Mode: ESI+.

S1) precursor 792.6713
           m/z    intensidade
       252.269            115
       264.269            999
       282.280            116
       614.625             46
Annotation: Probably HexCer 42:2;O2, C48H91NO8, as [M+H-H2O]+. tR 23.7 min.
Annotated peaks: 252.269 = C17H34N+ | 264.269 = C18H34N+ | 282.280 = C18H36NO+ | 614.625 = C42H80NO+ (loss of C6H10O6)

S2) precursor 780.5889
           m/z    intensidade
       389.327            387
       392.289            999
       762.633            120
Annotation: Best ion formula, uncertain: C45H83NO7P+. tR 23.2 min.

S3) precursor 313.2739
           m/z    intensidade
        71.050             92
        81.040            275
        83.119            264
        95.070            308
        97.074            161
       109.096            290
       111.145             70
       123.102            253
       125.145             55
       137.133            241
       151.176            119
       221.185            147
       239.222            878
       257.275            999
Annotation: Best ion formula, uncertain: C19H37O3+. Some main peaks are unassigned, so the spectrum may be mixed. tR 23.7 min.

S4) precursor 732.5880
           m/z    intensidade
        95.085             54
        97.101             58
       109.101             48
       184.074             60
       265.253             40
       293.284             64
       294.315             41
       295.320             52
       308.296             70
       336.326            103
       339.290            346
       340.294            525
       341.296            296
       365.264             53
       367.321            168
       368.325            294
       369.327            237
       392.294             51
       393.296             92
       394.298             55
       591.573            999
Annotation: Best ion formula, uncertain: C41H83NO7P+. Likely class: Glycerophospholipids. tR 23.4 min.
Annotated peaks: 95.085 = C7H11+ | 97.101 = C7H13+ | 109.101 = C8H13+ | 184.074 = C5H15NO4P+ | 265.253 = C18H33O+ | 293.284 = C20H37O+ | 294.315 = C20H40N+ | 336.326 = C22H42NO+ | 339.290 = C21H39O3+ | 367.321 = C23H43O3+ | 392.294 = C20H43NO4P+ | 591.573 = C39H75O3+ (loss of C2H8NO4P)

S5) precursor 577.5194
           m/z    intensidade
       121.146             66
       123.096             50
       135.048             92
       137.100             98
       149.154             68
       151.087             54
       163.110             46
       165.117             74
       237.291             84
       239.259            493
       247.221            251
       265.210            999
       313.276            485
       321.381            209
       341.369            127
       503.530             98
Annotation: Best ion formula, uncertain: C37H69O4+. Some main peaks are unassigned, so the spectrum may be mixed. tR 23.7 min.

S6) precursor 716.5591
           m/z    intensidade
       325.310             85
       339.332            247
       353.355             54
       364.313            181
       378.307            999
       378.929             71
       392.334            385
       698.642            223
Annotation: Ion formula C40H79NO7P+; adduct and structure open. A better scan would help confirm this. tR 22.9 min.

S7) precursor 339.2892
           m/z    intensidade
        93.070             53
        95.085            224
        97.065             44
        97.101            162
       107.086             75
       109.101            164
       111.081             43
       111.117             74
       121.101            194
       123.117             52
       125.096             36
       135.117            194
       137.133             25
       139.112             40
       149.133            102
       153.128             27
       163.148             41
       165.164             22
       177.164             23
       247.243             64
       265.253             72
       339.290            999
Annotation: Likely formula C21H40O4 ([M+H-H2O]+, ion C21H39O3+). tR 23.6 min.
Annotated peaks: 93.070 = C7H9+ | 95.085 = C7H11+ | 97.065 = C6H9O+ | 97.101 = C7H13+ | 107.086 = C8H11+ | 109.101 = C8H13+ | 111.081 = C7H11O+ | 111.117 = C8H15+ | 121.101 = C9H13+ | 123.117 = C9H15+ | 125.096 = C8H13O+ | 135.117 = C10H15+ | 137.133 = C10H17+ | 139.112 = C9H15O+ | 149.133 = C11H17+ (loss of C10H22O3) | 153.128 = C10H17O+ (loss of C11H22O2) | 163.148 = C12H19+ (loss of C9H20O3) | 165.164 = C12H21+ (loss of C9H18O3) | 177.164 = C13H21+ (loss of C8H18O3) | 247.243 = C18H31+ (loss of C3H8O3) | 265.253 = C18H33O+ (loss of C3H6O2) | 339.290 = precursor

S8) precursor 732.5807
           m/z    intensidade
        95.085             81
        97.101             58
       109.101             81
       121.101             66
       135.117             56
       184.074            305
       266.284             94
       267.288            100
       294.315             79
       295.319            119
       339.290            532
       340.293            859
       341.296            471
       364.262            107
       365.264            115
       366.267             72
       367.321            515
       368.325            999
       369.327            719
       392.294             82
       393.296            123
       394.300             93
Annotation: Best ion formula, uncertain: C41H81NO7P+. The selected precursor is its M+2 isotope peak. tR 23.3 min.

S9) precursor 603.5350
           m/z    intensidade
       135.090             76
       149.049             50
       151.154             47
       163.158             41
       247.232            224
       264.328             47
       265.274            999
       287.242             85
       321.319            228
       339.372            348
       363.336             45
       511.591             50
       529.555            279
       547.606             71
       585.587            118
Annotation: Best ion formula, uncertain: C39H71O4+. Some main peaks are unassigned, so the spectrum may be mixed. tR 23.6 min.

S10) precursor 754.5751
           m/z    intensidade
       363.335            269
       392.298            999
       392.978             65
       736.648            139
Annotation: Ion formula C43H81NO7P+; adduct and structure open. A better scan would help confirm this. tR 23.1 min.

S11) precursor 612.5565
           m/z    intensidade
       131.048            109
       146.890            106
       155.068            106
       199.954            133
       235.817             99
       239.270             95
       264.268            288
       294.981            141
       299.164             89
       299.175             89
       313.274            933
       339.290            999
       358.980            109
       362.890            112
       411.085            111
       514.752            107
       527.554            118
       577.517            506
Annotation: Best ion formula, uncertain: C37H74NO5+. A better scan would help confirm this. tR 23.7 min.
Annotated peaks: 131.048 = C9H7O+ | 264.268 = C18H34N+ | 313.274 = C19H37O3+ | 339.290 = C21H39O3+

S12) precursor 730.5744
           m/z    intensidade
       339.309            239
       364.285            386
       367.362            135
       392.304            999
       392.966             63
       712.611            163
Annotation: Ion formula C41H81NO7P+; adduct and structure open. A better scan would help confirm this. tR 23.4 min.
Annotated peaks: 364.285 = C22H38NO3+

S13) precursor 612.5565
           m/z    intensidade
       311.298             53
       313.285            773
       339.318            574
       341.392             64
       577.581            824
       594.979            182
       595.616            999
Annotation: Ion formula C37H74NO5+; adduct and structure open. A better scan would help confirm this. Some main peaks are unassigned, so the spectrum may be mixed. tR 23.7 min.

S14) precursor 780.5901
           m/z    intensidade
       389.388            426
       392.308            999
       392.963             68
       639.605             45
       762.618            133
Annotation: Best ion formula, uncertain: C45H83NO7P+. A better scan would help confirm this. tR 23.0 min.

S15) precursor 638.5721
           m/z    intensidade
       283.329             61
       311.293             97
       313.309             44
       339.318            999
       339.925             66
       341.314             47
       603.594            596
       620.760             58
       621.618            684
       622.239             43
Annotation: Best ion formula, uncertain: C39H76NO5+. A better scan would help confirm this. Some main peaks are unassigned, so the spectrum may be mixed. tR 23.7 min.

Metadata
Source: Homo sapiens
MS platform: LTQ Orbitrap Velos
Study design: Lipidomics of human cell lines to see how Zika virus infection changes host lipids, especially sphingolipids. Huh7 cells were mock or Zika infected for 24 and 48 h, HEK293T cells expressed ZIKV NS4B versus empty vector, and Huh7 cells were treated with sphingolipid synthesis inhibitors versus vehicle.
Genotype: empty vector control
Material: cultured cells (lipid extract)
Method: positive ion mode lipidomics, LC-MS/MS
Strain: HEK293T cell line
Title: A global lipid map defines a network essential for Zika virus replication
Keywords: lipidomics, Zika virus
MassIVE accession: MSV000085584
